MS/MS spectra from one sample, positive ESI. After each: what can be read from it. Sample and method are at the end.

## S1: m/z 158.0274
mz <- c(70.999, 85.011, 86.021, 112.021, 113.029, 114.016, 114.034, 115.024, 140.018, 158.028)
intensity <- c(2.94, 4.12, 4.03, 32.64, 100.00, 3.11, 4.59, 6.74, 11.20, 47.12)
annotation <- c(NA, "C4H5S+ (loss of C2H3NO2)", NA, "C5H6NS+ (loss of CH2O2)", NA, NA, NA, NA, NA, "C6H8NO2S+ precursor")
Likely Cc1ncsc1CC(=O)O (C6H7NO2S, [M+H]+). Eluted at 35 s.
Possible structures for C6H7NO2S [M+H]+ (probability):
- Cc1ncsc1CC(=O)O, p=74%
- none of these, p=26%

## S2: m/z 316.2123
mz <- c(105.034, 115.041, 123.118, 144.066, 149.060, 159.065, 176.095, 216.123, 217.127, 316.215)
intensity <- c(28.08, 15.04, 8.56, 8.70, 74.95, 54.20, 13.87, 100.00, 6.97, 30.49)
annotation <- c("C7H5O+", NA, NA, "C6H10NO3+ (loss of C10H20O2)", "C9H9O2+ (loss of C7H21NO3)", "C7H11O4+ (loss of C9H19NO)", NA, "C10H18NO4+ (loss of C6H12O)", NA, "C16H30NO5+ precursor")
[M+H]+ of C16H29NO5; a weak lead is COC(=O)CCC(=O)OCCN1C(C)(C)CC(O)CC1(C)C or something close to it. Eluted at 89 s.
Possible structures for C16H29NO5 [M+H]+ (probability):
- COC(=O)CCC(=O)OCCN1C(C)(C)CC(O)CC1(C)C, p=41%
- C=C(CC(=O)OC)OOCCN1C(C)(C)CC(O)CC1(C)C, p=7%
- COC(=O)CCC(=O)OCCN1C(C)(C)CCC(O)C1(C)C, p=5%
- none of these, p=47%

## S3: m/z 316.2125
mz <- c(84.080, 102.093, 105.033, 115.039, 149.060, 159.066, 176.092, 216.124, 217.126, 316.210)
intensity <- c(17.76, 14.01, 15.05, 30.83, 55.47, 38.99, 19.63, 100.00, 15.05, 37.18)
annotation <- c(NA, NA, "C7H5O+", "C5H7O3+", "C9H9O2+ (loss of C7H21NO3)", "C7H11O4+ (loss of C9H19NO)", "C7H14NO4+ (loss of C9H16O)", "C10H18NO4+ (loss of C6H12O)", NA, "C16H30NO5+ precursor")
[M+H]+ of C16H29NO5; a weak lead is COC(=O)CCC(=O)OCCN1C(C)(C)CC(O)CC1(C)C or something close to it. Eluted at 93 s.
Possible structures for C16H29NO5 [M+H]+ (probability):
- COC(=O)CCC(=O)OCCN1C(C)(C)CC(O)CC1(C)C, p=41%
- C=C(CC(=O)OC)OOCCN1C(C)(C)CC(O)CC1(C)C, p=7%
- COC(=O)CCC(=O)OCCN1C(C)(C)CCC(O)C1(C)C, p=5%
- none of these, p=47%

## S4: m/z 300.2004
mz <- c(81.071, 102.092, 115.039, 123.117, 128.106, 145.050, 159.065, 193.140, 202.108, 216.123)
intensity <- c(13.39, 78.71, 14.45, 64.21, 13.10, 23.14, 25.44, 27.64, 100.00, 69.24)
Reads as magnesium adduct ion (MgC12H31NO4Na+). Eluted at 159 s.

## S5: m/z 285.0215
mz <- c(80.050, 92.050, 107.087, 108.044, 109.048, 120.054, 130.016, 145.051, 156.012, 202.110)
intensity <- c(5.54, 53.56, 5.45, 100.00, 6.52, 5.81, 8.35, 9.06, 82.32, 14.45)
annotation <- c("C5H6N+", "C6H6N+ (*c1ccc(N)cc1)", NA, "C6H6NO+ (loss of C4H4ClN3OS)", NA, NA, "C4H5ClN3+ (*Nc1ccc(Cl)nn1)", "C7H5N4+ (loss of C3H5ClO2S)", "C6H6NO2S+ (*S(=O)(=O)c1ccc(N)cc1)", NA)
Likely Sulfachloropyridazine, Nc1ccc(S(=O)(=O)Nc2ccc(Cl)nn2)cc1 (C10H9ClN4O2S, [M+H]+). Likely class: Benzene and substituted derivatives. Eluted at 159 s.
Possible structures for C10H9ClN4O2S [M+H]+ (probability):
- Sulfachloropyridazine, Nc1ccc(S(=O)(=O)Nc2ccc(Cl)nn2)cc1, p=86%
- Sulfaclozine, Nc1ccc(S(=O)(=O)Nc2cncc(Cl)n2)cc1, p=4%
- none of these, p=10%

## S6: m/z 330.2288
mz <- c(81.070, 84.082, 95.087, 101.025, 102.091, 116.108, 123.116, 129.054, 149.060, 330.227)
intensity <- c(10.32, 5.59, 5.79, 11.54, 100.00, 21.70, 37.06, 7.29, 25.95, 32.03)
annotation <- c("C6H9+", NA, "C7H11+", NA, "C5H12NO+", "C6H14NO+", "C9H15+", NA, "C9H9O2+ (loss of C8H23NO3)", "C17H32NO5+ precursor")
C17H32NO5+; most likely C17H31NO5 as [M+H]+. No structure assigned. Eluted at 160 s.
Possible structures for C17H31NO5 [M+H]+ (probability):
- CCOC(=O)CCC(=O)OC1CC(C)(C)N(CCO)C(C)(C)C1 (in silico), p=19%
- none of these, p=81%

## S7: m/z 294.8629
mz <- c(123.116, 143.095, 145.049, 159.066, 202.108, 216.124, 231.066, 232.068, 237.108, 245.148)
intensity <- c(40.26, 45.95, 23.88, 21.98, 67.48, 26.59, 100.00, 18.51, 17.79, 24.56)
No formula scored well. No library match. Eluted at 162 s.

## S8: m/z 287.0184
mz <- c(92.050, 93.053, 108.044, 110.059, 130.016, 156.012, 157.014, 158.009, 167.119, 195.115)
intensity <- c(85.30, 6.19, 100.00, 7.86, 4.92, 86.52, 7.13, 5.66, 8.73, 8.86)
[M+H]+ of C10H9ClN4O2S; best candidate, uncertain: Sulfachloropyridazine, Nc1ccc(S(=O)(=O)Nc2ccc(Cl)nn2)cc1. The selected precursor is its M+2 isotope peak. Eluted at 164 s.

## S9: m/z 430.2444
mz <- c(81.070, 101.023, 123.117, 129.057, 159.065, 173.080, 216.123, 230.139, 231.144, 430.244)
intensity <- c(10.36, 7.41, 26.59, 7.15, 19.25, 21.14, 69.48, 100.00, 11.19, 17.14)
annotation <- c("C6H9+", "C4H5O3+", "C9H15+", NA, "C7H11O4+", "C8H13O4+", "C10H18NO4+", "C11H20NO4+", NA, "C21H36NO8+ precursor")
C21H36NO8+; most likely C21H35NO8 as [M+H]+. No structure assigned. Eluted at 174 s.
Possible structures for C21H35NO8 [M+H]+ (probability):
- COC(=O)CCC(=O)OCCN1C(C)(C)CC(OC(=O)CCC(=O)OC)CC1(C)C, p=49%
- CC1(C)CC(OC(=O)CCCC(=O)O)CC(C)(C)N1CCOC(=O)CCCC(=O)O (in silico), p=3%
- none of these, p=48%

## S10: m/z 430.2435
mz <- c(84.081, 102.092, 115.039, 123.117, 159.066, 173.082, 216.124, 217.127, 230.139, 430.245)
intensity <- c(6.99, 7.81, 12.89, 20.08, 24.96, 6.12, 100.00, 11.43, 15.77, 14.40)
annotation <- c("C5H10N+ tetrahydropyridinium (piperidine type)", "C5H12NO+", "C5H7O3+ (*C(=O)CCC(=O)OC)", "C9H15+", "C7H11O4+ (*CCOC(=O)CCC(=O)OC)", "C8H13O4+", "C10H18NO4+", NA, "C11H20NO4+", "C21H36NO8+ precursor")
Likely COC(=O)CCC(=O)OCCN1C(C)(C)CC(OC(=O)CCC(=O)OC)CC1(C)C (C21H35NO8, [M+H]+). Likely class: Carboxylic acids and derivatives. Eluted at 176 s.
Possible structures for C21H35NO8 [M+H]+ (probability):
- COC(=O)CCC(=O)OCCN1C(C)(C)CC(OC(=O)CCC(=O)OC)CC1(C)C, p=76%
- none of these, p=24%

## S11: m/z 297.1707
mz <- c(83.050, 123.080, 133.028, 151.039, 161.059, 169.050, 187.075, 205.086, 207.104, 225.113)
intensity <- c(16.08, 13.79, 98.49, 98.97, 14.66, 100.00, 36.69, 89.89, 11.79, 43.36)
annotation <- c("C5H7O+", NA, "C8H5O2+ (loss of C8H20O3)", "C8H7O3+ (loss of C8H18O2)", NA, "C8H9O4+ (loss of C8H16O)", NA, NA, NA, "C12H17O4+ (loss of C4H8O)")
C16H25O5+; most likely C16H24O5 as [M+H]+. No structure assigned. This scan alone may not settle the call. Eluted at 184 s.

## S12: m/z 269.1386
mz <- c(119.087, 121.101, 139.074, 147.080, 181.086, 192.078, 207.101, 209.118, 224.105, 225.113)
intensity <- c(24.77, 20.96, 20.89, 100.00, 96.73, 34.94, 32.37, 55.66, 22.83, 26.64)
annotation <- c(NA, "C9H13+ (loss of C5H8O5)", NA, "C10H11O+ (loss of C4H10O4)", "C10H13O3+ (loss of C4H8O2)", "C11H12O3+•", NA, "C12H17O3+ (loss of C2H4O2)", "C12H16O4+•", "C12H17O4+ (loss of C2H4O)")
C14H21O5+; most likely C14H20O5 as [M+H]+. No structure assigned. This scan alone may not settle the call. Eluted at 192 s.

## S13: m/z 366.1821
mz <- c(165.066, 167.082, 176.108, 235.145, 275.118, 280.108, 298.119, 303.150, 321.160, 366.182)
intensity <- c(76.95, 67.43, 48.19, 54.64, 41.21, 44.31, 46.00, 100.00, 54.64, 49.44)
annotation <- c("C8H9N2O2+", "C8H11N2O2+ (loss of C13H13NO)", "C11H14NO+ (loss of C10H10N2O2)", "C13H19N2O2+ (loss of C8H5NO)", "C18H15N2O+ (loss of C3H9NO2)", "C16H14N3O2+ (loss of C5H10O)", "C16H16N3O3+ (loss of C5H8)", "C20H19N2O+ (loss of CH5NO2)", "C20H21N2O2+ (loss of CH3NO)", "C21H24N3O3+ precursor")
Likely Brevianamide A, CC1(C)C2CC34CCCN3C(=O)C2(CC12Nc1ccccc1C2=O)N=C4O or a close isomer (C21H23N3O3, [M+H]+). Eluted at 210 s.
Possible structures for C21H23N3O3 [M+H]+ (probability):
- Brevianamide A, CC1(C)C2CC34CCCN3C(=O)C2(CC12Nc1ccccc1C2=O)N=C4O, p=36%
- Brevianamide Y, CC1(C)C2CC34CCCN3C(=O)C2(CC12C(=O)Nc1ccccc12)NC4=O, p=7%
- Brevianamide C, CC(C)C1CC23CCCN2C(=O)C1(C=C1Nc2ccccc2C1=O)NC3=O, p=4%
- none of these, p=53%

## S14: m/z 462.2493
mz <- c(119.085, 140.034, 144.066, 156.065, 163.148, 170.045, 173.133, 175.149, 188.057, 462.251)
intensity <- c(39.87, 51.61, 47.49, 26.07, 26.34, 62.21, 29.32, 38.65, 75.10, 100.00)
Low-mass fragments fit 173.133 C13H17+, 170.045 C7H8NO4+, 156.065 C7H10NO3+, 144.066 C6H10NO3+, 140.034 C6H6NO3+, 119.085 C9H11+. No formula scored well. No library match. Eluted at 226 s.

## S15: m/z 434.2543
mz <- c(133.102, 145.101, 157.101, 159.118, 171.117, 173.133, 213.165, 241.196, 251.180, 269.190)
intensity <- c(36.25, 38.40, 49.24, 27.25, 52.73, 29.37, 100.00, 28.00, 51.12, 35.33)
Tentative formulas, best first: C24H36NO6+, score 0.82. If C24H36NO6+: fragment formulas: 269.190 C19H25O+, 251.180 C19H23+, 241.196 C18H25+, 213.165 C16H21+, 173.133 C13H17+, 171.117 C13H15+, 157.101 C12H13+, 145.101 C11H13+, 133.102 C10H13+. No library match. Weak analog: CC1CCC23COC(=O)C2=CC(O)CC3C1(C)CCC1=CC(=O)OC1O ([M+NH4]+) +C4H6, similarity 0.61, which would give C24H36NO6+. Eluted at 227 s.

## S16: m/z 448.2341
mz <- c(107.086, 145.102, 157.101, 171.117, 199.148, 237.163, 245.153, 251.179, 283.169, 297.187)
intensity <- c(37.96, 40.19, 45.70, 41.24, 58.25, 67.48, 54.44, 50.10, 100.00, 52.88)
annotation <- c("C8H11+", "C11H13+", "C12H13+", "C13H15+", "C15H19+", NA, "C16H21O2+", NA, "C19H23O2+ (loss of C5H11NO5)", NA)
Ion formula probably C24H34NO7+. Eluted at 229 s.

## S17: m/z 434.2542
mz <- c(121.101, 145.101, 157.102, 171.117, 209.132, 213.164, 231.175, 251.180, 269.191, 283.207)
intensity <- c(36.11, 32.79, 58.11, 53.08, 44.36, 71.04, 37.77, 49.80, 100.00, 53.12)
Precursor loses C8H13NO5 to 231.175. Low-mass fragments fit 157.102 C12H13+, 121.101 C9H13+. No formula scored well. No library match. Eluted at 232 s.

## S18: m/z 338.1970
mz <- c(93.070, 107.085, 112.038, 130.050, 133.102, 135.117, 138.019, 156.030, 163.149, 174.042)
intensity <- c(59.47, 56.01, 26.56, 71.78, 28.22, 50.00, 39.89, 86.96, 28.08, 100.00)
annotation <- c("C7H9+", "C8H11+", NA, "C5H8NO3+", "C10H13+", "C10H15+", "C6H4NO3+", "C6H6NO4+ (loss of C12H22O)", "C12H19+ (loss of C6H9NO5)", NA)
C18H28NO5+; most likely C18H27NO5 as [M+H]+. No structure assigned. Eluted at 232 s.

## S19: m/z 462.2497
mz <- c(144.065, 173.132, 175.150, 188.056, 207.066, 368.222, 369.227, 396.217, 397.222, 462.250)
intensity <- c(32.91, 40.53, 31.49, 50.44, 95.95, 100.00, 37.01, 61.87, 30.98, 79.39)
annotation <- c(NA, "C13H17+", NA, "C7H10NO5+", "C11H11O4+", "C23H30NO3+ (loss of C2H6O4)", NA, "C24H30NO4+ (loss of CH6O3)", "C21H33O7+ (loss of C4H3N)", "C25H36NO7+ precursor")
Ion formula probably C25H36NO7+. Eluted at 233 s.

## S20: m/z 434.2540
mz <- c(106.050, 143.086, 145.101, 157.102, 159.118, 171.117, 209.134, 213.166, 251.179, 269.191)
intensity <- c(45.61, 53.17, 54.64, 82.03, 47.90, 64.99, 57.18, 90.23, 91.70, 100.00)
Low-mass fragments fit 171.117 C13H15+, 159.118 C12H15+, 157.102 C12H13+, 145.101 C11H13+, 143.086 C11H11+, 106.050 C3H8NO3+. No formula scored well. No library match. Eluted at 234 s.

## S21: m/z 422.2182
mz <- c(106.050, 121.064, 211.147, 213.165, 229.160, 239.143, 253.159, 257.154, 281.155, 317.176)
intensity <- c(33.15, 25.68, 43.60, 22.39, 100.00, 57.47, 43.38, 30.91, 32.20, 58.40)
annotation <- c("C3H8NO3+", NA, NA, "C16H21+", "C16H21O+ (loss of C6H11NO6)", "C17H19O+ (loss of C5H13NO6)", "C18H21O+ (loss of C4H11NO6)", "C17H21O2+ (loss of C5H11NO5)", "C19H21O2+ (loss of C3H11NO5)", "C19H25O4+ (loss of C3H7NO3)")
C22H32NO7+; most likely C22H31NO7 as [M+H]+. No structure assigned. Eluted at 246 s.

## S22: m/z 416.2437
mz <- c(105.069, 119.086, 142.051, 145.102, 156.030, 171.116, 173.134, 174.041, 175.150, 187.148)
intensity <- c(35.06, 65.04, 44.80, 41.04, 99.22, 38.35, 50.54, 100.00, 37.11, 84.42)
annotation <- c("C8H9+", "C9H11+", NA, "C11H13+", "C6H6NO4+", NA, "C13H17+", "C6H8NO5+", NA, "C14H19+")
Ion formula probably C24H34NO5+. Eluted at 247 s.

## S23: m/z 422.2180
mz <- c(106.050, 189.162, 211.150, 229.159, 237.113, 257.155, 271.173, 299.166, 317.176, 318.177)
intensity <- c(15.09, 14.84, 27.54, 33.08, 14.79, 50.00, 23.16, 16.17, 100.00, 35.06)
annotation <- c("C3H8NO3+", NA, NA, "C16H21O+ (loss of C6H11NO6)", "C13H17O4+ (loss of C9H15NO3)", NA, NA, "C19H23O3+ (loss of C3H9NO4)", "C19H25O4+ (loss of C3H7NO3)", NA)
C22H32NO7+; most likely C22H31NO7 as [M+H]+. No structure assigned. Eluted at 251 s.

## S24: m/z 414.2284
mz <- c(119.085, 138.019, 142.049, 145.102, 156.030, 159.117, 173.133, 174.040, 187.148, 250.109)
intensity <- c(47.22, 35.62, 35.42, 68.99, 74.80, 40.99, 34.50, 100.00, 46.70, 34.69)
annotation <- c("C9H11+", "C6H4NO3+", "C6H8NO3+", "C11H13+", "C6H6NO4+", "C12H15+", "C13H17+", "C6H8NO5+", "C14H19+", "C13H16NO4+ (loss of C11H16O)")
C24H32NO5+; most likely C24H31NO5 as [M+H]+. No structure assigned. Eluted at 253 s.

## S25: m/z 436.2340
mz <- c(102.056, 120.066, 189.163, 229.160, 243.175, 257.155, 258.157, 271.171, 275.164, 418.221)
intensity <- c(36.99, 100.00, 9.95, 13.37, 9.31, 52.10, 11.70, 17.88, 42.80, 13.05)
annotation <- c("C4H8NO2+", "C4H10NO3+", NA, "C16H21O+", "C17H23O+ (loss of C6H11NO6)", "C17H21O2+ (loss of C6H13NO5)", NA, NA, "C17H23O3+ (loss of C6H11NO4)", NA)
C23H34NO7+; most likely C23H33NO7 as [M+H]+. No structure assigned. Eluted at 253 s.

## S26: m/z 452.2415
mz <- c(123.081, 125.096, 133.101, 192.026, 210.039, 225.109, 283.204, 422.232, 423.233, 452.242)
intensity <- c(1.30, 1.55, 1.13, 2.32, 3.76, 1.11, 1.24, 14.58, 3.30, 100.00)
annotation <- c(NA, "C8H13O+", "C10H13+", "C7H7NNaO4+", NA, NA, "C18H28NaO+ (loss of C7H7NO4)", "C24H33NNaO4+ (loss of CH2O)", NA, "C25H35NNaO5+ precursor")
Ion formula probably C25H35NNaO5+. Eluted at 256 s.

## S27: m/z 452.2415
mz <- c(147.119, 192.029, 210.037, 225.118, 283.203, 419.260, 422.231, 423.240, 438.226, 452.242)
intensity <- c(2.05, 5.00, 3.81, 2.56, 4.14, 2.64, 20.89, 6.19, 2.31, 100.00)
annotation <- c(NA, NA, "C7H9NNaO5+", NA, "C18H28NaO+ (loss of C7H7NO4)", NA, "C24H33NNaO4+ (loss of CH2O)", "C24H34NNaO4+•", "C24H33NNaO5+ (loss of CH2)", "C25H35NNaO5+ precursor")
Ion formula probably C25H35NNaO5+. Eluted at 257 s.

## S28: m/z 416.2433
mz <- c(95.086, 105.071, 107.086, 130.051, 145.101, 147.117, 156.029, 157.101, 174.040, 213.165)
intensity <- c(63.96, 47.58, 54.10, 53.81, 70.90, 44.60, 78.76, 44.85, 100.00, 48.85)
annotation <- c("C7H11+", "C8H9+", "C8H11+", "C5H8NO3+", "C11H13+", "C11H15+", "C6H6NO4+", "C12H13+", "C6H8NO5+", "C16H21+")
C24H34NO5+; most likely C24H33NO5 as [M+H]+. No structure assigned. Eluted at 258 s.

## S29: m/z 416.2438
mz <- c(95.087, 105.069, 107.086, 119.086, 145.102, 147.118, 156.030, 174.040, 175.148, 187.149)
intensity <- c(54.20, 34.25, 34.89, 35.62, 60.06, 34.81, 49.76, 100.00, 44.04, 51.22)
annotation <- c("C7H11+", NA, "C8H11+", "C9H11+", "C11H13+", "C11H15+", "C6H6NO4+", "C6H8NO5+", "C13H19+", "C14H19+")
C24H34NO5+; most likely C24H33NO5 as [M+H]+. No structure assigned. Eluted at 261 s.

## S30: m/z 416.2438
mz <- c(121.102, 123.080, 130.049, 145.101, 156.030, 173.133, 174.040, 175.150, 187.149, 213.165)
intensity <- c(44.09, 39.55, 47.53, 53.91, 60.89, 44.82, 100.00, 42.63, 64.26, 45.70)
annotation <- c("C9H13+", NA, NA, "C11H13+", "C6H6NO4+", "C13H17+", "C6H8NO5+", NA, "C14H19+", "C16H21+")
C24H34NO5+; most likely C24H33NO5 as [M+H]+. No structure assigned. Eluted at 263 s.

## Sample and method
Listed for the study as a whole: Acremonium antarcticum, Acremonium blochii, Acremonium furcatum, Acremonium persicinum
MS platform: impact HD
Preparation in this study: Fungi grown on Cheerios-based medium, extracted, analysed by LC-MS/MS on a Bruker impact HD QTOF.
Run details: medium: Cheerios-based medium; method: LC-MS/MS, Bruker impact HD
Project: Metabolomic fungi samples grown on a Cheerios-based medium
